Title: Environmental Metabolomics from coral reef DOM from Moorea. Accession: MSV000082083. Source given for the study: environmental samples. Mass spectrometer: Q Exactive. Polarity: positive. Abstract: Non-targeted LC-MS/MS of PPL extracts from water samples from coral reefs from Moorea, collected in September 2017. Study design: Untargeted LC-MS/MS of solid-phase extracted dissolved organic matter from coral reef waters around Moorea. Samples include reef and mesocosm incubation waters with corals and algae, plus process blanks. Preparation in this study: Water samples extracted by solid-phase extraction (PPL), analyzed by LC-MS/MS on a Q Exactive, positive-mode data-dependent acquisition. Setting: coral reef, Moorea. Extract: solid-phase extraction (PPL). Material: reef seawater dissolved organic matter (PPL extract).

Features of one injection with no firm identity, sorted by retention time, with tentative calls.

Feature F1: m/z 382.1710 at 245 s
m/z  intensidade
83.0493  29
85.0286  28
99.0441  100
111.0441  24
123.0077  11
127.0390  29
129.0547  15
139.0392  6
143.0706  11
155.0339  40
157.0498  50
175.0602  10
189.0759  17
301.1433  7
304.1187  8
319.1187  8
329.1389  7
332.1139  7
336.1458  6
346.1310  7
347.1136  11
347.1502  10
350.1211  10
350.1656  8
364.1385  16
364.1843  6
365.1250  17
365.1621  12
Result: Small ions: 157.0498 C7H9O4+, 143.0706 C7H11O3+, 139.0392 C7H7O3+, 129.0547 C6H9O3+, 127.0390 C6H7O3+, 111.0441 C6H7O2+, 99.0441 C5H7O2+, 85.0286 C4H5O2+, 83.0493 C5H7O+.

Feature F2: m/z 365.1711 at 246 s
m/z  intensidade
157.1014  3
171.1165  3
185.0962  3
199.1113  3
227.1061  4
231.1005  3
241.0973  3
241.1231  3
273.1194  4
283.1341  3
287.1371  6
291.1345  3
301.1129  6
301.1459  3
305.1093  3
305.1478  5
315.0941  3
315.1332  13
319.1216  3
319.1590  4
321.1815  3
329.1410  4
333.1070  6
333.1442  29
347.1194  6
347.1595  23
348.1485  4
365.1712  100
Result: Small ions: 171.1165 C13H15+, 157.1014 C12H13+.

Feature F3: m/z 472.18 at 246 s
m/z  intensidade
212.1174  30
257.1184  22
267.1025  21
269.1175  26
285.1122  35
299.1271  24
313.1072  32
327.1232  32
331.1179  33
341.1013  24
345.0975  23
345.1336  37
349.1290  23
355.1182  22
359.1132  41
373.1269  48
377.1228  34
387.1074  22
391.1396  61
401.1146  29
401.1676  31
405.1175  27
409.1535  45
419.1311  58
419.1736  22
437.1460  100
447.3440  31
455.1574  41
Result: Unknown.

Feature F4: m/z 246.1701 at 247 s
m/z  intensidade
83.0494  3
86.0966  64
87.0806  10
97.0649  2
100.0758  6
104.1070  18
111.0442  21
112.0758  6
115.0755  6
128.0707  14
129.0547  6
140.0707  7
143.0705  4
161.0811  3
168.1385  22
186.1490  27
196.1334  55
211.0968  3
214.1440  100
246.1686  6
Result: Small ions: 168.1385 C10H18NO+, 129.0547 C6H9O3+, 128.0707 C6H10NO2+, 115.0755 C6H11O2+, 112.0758 C6H10NO+, 104.1070 C5H14NO+, 100.0758 C5H10NO+, 87.0806 C5H11O+, 86.0966 C5H12N+.

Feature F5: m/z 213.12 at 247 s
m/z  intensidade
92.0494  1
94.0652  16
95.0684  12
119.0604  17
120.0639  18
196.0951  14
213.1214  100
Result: No annotation.

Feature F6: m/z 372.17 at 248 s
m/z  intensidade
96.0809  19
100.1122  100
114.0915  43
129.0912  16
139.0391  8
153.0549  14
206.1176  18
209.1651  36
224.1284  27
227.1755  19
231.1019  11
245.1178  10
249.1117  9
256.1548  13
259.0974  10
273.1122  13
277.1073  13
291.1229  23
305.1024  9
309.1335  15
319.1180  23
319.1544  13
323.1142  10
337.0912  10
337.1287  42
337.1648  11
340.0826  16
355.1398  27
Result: Likely metal adduct ion. (p = 0.59)

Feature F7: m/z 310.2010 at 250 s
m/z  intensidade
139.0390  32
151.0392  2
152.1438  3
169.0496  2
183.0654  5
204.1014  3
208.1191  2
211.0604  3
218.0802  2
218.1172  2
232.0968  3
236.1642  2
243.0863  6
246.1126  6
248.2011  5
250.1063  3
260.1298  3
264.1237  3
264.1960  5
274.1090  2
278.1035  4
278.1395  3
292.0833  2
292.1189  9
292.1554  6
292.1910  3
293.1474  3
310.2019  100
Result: Small ions: 152.1438 C10H18N+, 139.0390 C7H7O3+.

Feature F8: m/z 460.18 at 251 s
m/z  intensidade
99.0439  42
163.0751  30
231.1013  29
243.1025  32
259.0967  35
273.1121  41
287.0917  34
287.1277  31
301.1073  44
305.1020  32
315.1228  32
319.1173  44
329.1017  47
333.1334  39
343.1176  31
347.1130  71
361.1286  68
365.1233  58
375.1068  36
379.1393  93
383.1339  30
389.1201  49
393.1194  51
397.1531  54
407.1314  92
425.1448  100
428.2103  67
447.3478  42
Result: Small ions: 99.0439 C5H7O2+.

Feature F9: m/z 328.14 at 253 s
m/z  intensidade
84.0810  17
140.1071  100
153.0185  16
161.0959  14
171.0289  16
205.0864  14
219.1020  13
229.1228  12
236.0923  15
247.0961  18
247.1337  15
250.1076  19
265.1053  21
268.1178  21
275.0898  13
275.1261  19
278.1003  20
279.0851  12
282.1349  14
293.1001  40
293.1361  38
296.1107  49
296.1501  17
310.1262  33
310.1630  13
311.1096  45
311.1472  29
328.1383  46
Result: Small ions: 140.1071 C8H14NO+, 84.0810 C5H10N+.

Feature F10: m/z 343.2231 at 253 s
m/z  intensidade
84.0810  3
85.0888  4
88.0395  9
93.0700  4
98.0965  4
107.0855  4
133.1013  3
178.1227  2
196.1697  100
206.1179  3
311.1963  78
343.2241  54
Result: Small ions: 88.0395 C3H6NO2+.

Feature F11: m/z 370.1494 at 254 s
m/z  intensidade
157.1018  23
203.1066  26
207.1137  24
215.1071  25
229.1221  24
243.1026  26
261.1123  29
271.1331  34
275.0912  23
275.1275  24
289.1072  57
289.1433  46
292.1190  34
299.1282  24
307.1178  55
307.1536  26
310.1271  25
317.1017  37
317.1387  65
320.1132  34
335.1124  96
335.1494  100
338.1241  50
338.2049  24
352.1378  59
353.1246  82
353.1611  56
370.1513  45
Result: Small ions: 157.1018 C12H13+.

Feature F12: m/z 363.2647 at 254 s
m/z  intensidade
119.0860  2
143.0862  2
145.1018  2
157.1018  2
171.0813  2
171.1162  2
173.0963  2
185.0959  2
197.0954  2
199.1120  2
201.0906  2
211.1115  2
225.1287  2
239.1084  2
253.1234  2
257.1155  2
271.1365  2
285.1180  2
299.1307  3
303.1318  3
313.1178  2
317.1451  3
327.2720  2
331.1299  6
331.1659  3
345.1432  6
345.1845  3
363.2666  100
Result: Small ions: 171.1162 C13H15+, 157.1018 C12H13+, 145.1018 C11H13+, 143.0862 C11H11+, 119.0860 C9H11+.

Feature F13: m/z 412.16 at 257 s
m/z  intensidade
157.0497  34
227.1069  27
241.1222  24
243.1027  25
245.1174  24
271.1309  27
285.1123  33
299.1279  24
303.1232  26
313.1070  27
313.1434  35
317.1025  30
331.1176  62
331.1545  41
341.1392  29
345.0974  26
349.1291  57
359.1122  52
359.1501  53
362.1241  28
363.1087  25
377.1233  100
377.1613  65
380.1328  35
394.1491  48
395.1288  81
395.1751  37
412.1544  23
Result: Small ions: 157.0497 C7H9O4+.

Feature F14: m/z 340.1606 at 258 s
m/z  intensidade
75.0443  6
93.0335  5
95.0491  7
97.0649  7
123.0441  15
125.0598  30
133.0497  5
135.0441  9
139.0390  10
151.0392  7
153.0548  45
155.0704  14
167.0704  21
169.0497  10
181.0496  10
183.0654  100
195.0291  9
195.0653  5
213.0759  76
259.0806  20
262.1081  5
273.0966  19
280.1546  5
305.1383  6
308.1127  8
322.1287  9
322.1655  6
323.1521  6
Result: Small ions: 139.0390 C7H7O3+, 125.0598 C7H9O2+, 123.0441 C7H7O2+, 97.0649 C6H9O+, 95.0491 C6H7O+, 93.0335 C6H5O+, 75.0443 C3H7O2+.

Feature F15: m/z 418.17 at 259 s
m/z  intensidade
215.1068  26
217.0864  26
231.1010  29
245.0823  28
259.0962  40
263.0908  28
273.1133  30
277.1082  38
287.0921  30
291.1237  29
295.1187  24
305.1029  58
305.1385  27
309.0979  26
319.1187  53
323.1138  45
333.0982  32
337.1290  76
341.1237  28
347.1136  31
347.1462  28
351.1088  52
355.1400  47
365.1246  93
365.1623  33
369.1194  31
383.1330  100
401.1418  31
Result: Not annotated.
